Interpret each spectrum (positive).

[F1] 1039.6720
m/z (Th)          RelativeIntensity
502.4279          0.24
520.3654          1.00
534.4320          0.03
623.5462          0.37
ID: Best ion formula, uncertain: C52H101N2O14P2+. A better scan would help confirm this. Much of the strong signal is not assigned to this ion. Retention 899 s.

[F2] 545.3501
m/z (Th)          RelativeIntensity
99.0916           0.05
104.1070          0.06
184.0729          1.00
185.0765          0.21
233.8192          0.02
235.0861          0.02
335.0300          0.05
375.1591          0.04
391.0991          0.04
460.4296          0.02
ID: Best ion formula, uncertain: C31H50N2O4P+. This ion alone may not settle the call. Confidence 0.53. Retention 828 s.
Annotated peaks: 184.0729: C5H15NO4P+ | 104.1070: C5H14NO+ | 99.0916: C5H11N2+

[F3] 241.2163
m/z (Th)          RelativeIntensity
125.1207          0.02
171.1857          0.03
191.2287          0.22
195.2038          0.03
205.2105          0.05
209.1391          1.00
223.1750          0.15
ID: The ion is C15H29O2+. A better scan would help confirm this. Much of the strong signal is not assigned to this ion. Retention 915 s.

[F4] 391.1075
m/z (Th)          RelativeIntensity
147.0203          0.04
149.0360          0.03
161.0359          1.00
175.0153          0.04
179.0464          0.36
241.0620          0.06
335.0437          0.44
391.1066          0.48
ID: Reads as metal adduct ion. Confidence 0.65. Retention 859 s.

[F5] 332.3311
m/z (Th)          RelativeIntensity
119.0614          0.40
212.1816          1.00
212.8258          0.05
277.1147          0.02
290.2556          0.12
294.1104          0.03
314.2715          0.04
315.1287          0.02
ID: The ion is C23H42N+. A better scan would help confirm this. Retention 874 s.

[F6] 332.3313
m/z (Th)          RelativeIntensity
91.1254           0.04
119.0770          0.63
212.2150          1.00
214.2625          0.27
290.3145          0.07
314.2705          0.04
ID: The ion is C23H42N+. A better scan would help confirm this. Retention 938 s.

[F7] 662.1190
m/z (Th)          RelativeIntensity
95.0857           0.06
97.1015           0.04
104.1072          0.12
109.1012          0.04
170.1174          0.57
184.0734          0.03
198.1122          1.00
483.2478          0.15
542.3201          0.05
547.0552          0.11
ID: Low-mass fragments fit 170.1174 C9H16NO2+, 104.1072 C5H14NO+, 95.0857 C7H11+. Candidate ion formulas, none certain: C25H28NO20+ (72% of fragment height). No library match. Retention 950 s.

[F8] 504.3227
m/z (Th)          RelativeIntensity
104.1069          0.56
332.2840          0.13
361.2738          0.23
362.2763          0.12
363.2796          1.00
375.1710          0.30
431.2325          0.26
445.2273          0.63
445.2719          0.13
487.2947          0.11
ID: Best ion formula, uncertain: C29H47NO4P+. Confidence 0.67. Retention 905 s.
Annotated peaks: 375.1710: C21H28O4P+ loss of C8H19N

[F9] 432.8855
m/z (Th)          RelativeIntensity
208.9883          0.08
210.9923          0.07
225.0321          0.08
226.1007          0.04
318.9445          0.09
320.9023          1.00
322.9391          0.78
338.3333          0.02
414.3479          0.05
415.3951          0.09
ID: Reads as inorganic or metal-containing ion. A better scan would help confirm this. Confidence 0.78. Retention 982 s.

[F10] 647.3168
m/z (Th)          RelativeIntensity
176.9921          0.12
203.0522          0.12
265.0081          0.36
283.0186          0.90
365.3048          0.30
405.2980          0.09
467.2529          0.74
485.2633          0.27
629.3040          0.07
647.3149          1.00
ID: Probably LPI 20:2, C29H53O12P, as [M+Na]+. Confidence 0.77. Retention 958 s.
Annotated peaks: 647.3149: C29H53NaO12P+ (precursor) | 629.3040: C29H51NaO11P+ loss of H2O | 485.2633: C23H43NaO7P+ loss of C6H10O5 | 467.2529: C23H41NaO6P+ loss of C6H12O6 | 405.2980: C23H42NaO4+ | 365.3048: C23H41O3+ | 283.0186: C6H13NaO9P+ | 265.0081: C6H11NaO8P+ | 203.0522: C6H12NaO6+ | 176.9921: C3H7NaO5P+

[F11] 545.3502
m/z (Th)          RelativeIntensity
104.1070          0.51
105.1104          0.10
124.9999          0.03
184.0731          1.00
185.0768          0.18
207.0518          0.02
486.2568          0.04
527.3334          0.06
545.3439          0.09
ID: Best ion formula, uncertain: C31H50N2O4P+. This ion alone may not settle the call. Confidence 0.59. Retention 961 s.
Annotated peaks: 545.3439: C31H50N2O4P+ (precursor) | 184.0731: C5H15NO4P+ | 104.1070: C5H14NO+

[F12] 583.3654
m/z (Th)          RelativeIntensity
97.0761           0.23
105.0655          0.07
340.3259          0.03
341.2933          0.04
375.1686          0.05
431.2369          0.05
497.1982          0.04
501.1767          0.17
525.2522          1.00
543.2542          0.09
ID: Low-mass fragments fit 105.0655 C3H9N2O2+, 97.0761 C5H9N2+. No confident formula. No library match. Retention 789 s.

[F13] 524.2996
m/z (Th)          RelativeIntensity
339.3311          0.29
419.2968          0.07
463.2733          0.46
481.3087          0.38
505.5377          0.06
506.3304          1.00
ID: The ion is C24H47NO9P+. A better scan would help confirm this. Much of the strong signal is not assigned to this ion. Retention 923 s.

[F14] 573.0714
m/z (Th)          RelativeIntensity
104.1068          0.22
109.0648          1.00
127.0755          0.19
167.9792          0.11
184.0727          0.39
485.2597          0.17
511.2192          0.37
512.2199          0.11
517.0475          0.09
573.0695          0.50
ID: Low-mass fragments fit 127.0755 C7H11O2+, 109.0648 C7H9O+, 104.1068 C5H14NO+. No confident formula. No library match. Retention 974 s.

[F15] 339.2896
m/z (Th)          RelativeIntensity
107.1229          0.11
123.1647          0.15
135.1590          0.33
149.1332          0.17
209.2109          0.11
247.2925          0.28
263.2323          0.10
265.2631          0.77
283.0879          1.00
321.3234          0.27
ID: The ion is C21H39O3+. A better scan would help confirm this. Much of the strong signal is not assigned to this ion. Retention 797 s.

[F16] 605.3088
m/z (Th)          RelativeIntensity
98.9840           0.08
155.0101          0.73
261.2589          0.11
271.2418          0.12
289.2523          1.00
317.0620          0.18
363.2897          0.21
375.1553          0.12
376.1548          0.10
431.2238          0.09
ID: Tentatively the lipid LPI 20:3 (C29H51O12P, [M+H-H2O]+). Confidence 0.66. Retention 788 s.
Annotated peaks: 375.1553: C17H28O7P+ | 363.2897: C23H39O3+ | 317.0620: C9H18O10P+ | 289.2523: C20H33O+ | 271.2418: C20H31+ | 155.0101: C3H8O5P+ | 98.9840: H4O4P+

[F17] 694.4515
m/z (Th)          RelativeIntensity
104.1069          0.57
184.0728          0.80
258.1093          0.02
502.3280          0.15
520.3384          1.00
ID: Low-mass fragments fit 104.1069 C5H14NO+. Candidate ion formulas, none certain: C38H64NO10+ (100% of fragment height). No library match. Retention 906 s.

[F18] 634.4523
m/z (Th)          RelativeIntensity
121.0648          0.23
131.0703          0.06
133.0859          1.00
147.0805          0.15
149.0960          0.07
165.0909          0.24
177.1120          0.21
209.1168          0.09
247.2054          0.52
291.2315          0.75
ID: [M+NH4]+ of C33H60O10; best candidate, uncertain: Nonoxynol-9, CCCCCCCCCc1ccc(OCCOCCOCCOCCOCCOCCOCCOCCOCCO)cc1. Class: Phenol ethers. Confidence 0.52. Retention 878 s.
Ranked candidates for C33H60O10 [M+NH4]+: 0.52 Nonoxynol-9, CCCCCCCCCc1ccc(OCCOCCOCCOCCOCCOCCOCCOCCOCCO)cc1 | 0.07 CCC(C)CCC(CC)c1ccc(OCCOCCOCCOCCOCCOCCOCCOCCOCCO)cc1 | 0.06 CCC(C)CC(C)(CC)c1ccc(OCCOCCOCCOCCOCCOCCOCCOCCOCCO)cc1 | 0.05 CCCCCCC(C)(C)c1ccc(OCCOCCOCCOCCOCCOCCOCCOCCOCCO)cc1 | 0.30 something else
Annotated peaks: 291.2315: C19H31O2+ | 247.2054: C17H27O+ | 209.1168: C12H17O3+ | 177.1120: C8H17O4+ | 165.0909: C10H13O2+ | 149.0960: C10H13O+ | 147.0805: C10H11O+ | 133.0859: C6H13O3+ | 131.0703: C6H11O3+ | 121.0648: C8H9O+

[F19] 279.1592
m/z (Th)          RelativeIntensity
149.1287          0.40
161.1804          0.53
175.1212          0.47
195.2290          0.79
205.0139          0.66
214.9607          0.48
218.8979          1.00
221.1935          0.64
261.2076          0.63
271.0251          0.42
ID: The ion is C16H23O4+. A better scan would help confirm this. Retention 944 s.

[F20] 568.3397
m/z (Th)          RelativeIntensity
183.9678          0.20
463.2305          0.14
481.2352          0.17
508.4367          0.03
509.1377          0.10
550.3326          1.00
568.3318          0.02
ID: The ion is C30H51NO7P+. A better scan would help confirm this. Retention 838 s.

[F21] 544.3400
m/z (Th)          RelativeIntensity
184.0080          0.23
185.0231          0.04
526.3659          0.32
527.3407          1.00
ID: The ion is C28H51NO7P+. A better scan would help confirm this. Retention 892 s.

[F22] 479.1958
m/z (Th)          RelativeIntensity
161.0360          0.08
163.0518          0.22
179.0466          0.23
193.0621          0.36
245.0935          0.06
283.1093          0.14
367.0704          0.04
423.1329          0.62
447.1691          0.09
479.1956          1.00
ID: Best ion formula, uncertain: C21H37O8P2+. Confidence 0.58. Retention 825 s.
Annotated peaks: 479.1956: C21H37O8P2+ (precursor) | 447.1691: C20H33O7P2+ loss of CH4O | 423.1329: C17H29O8P2+ loss of C4H8 | 367.0704: C13H21O8P2+ loss of C8H16 | 283.1093: C14H20O4P+ loss of C7H17O4P | 245.0935: C11H18O4P+ | 193.0621: C7H14O4P+ | 179.0466: C6H12O4P+ | 163.0518: C6H12O3P+ | 161.0360: C6H10O3P+

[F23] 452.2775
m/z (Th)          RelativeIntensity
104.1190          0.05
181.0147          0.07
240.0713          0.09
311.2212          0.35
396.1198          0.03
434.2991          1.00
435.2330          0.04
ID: The ion is C21H43NO7P+. A better scan would help confirm this. Much of the strong signal is not assigned to this ion. Retention 889 s.

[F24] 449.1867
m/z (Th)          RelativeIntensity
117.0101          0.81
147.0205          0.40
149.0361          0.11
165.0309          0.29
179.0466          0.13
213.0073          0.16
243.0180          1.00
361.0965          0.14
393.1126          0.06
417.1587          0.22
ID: Best ion formula, uncertain: C20H35O7P2+. Confidence 0.58. Retention 895 s.
Annotated peaks: 417.1587: C19H31O6P2+ loss of CH4O | 361.0965: C15H23O6P2+ loss of C5H12O | 243.0180: C6H13O6P2+ | 213.0073: C5H11O5P2+ | 179.0466: C6H12O4P+ | 165.0309: C5H10O4P+ | 149.0361: C5H10O3P+ | 147.0205: C5H8O3P+

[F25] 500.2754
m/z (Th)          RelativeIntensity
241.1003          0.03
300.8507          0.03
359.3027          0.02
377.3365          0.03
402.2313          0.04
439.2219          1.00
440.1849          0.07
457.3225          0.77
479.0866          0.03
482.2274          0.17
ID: [M+Na]+ of LPE 18:2, C23H44NO7P. A better scan would help confirm this. Confidence 0.92. Retention 914 s.
Annotated peaks: 439.2219: C21H37NaO6P+ loss of C2H7NO

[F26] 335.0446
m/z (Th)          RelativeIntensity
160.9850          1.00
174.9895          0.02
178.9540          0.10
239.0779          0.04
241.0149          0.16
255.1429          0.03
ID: Reads as metal adduct ion. A better scan would help confirm this. Confidence 0.72. Retention 833 s.

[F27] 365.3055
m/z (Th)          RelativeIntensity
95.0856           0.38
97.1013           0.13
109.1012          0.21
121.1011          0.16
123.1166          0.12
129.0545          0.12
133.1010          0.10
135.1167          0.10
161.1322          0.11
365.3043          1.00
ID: Tentatively the lipid MG 20:2 (C23H42O4, [M+H-H2O]+). Confidence 0.50. Retention 908 s.
Annotated peaks: 365.3043: C23H41O3+ (precursor) | 161.1322: C12H17+ | 135.1167: C10H15+ | 133.1010: C10H13+ | 129.0545: C6H9O3+ | 123.1166: C9H15+ | 121.1011: C9H13+ | 109.1012: C8H13+ | 97.1013: C7H13+ | 95.0856: C7H11+

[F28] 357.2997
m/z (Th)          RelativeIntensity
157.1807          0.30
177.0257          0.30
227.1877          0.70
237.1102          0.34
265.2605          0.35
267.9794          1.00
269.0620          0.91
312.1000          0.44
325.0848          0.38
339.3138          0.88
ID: The ion is C21H41O4+. A better scan would help confirm this. Retention 875 s.

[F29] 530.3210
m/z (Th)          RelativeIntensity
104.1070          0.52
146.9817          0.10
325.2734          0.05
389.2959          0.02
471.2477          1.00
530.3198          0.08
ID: C25H50NNaO7P+; most likely C25H50NO7P as [M+Na]+. No structure assigned. Class: Glycerophospholipids. Confidence 0.99. Retention 948 s.
Annotated peaks: 530.3198: C25H50NNaO7P+ (precursor) | 471.2477: C22H41NaO7P+ loss of C3H9N | 325.2734: C20H37O3+ | 146.9817: C2H5NaO4P+ | 104.1070: C5H14NO+

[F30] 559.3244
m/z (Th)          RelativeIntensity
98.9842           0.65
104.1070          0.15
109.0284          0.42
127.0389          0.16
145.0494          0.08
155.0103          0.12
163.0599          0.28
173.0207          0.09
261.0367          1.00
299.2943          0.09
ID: Low-mass fragments fit 127.0389 C6H7O3+, 109.0284 C6H5O2+, 104.1070 C5H14NO+. No confident formula. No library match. Retention 879 s.

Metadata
Sample origin: Homo sapiens
Mass spectrometer: LTQ Orbitrap Velos
Sample metadata: material: cultured lung cells, lipid extract; strain: Calu-3; time: 36 h; method: lipidomics LC-MS/MS, positive mode, C18 column, LTQ Orbitrap Velos; extract: MPLEx chloroform/methanol, organic phase (lipids); treatment: mock infection
Title: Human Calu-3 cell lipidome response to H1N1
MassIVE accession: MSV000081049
